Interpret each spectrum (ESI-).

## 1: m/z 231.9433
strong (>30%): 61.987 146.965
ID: Likely inorganic or metal-containing ion. (p = 0.80). It comes off at 855 s. Collision energy 30.

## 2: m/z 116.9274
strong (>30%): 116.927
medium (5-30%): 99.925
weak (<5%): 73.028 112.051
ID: Likely inorganic or metal-containing ion. A better scan would help confirm this. (p = 0.76). It comes off at 856 s. Collision energy 30.

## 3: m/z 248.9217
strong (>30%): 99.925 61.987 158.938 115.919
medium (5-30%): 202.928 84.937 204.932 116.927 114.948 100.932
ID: Likely inorganic or metal-containing ion. (p = 0.80). It comes off at 857 s. Collision energy 30.

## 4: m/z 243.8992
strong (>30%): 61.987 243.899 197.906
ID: Likely inorganic or metal-containing ion. (p = 0.65). It comes off at 858 s. Collision energy 30.

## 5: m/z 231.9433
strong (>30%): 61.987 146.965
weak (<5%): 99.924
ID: Likely inorganic or metal-containing ion. (p = 0.80). It comes off at 858 s. Collision energy 30.

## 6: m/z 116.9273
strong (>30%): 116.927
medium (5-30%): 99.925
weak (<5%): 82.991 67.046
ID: Likely inorganic or metal-containing ion. A better scan would help confirm this. (p = 0.71). It comes off at 859 s. Collision energy 30.

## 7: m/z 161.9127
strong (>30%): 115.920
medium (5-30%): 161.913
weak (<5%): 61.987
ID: Likely inorganic or metal-containing ion. A better scan would help confirm this. (p = 0.73). It comes off at 860 s. Collision energy 30.

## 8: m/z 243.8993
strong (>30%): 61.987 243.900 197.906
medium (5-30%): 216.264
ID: Likely inorganic or metal-containing ion. A better scan would help confirm this. (p = 0.78). It comes off at 861 s. Collision energy 30.

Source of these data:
Organism: Arabidopsis thaliana
Mass spectrometer: Thermo Q Exactive HF hybrid Orbitrap
Preparation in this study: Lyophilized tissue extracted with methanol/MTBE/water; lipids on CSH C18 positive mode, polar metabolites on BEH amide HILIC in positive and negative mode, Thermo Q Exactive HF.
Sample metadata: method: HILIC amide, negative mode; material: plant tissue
Data set: Arabidopsis Nit1 knockout metabolomics
Repository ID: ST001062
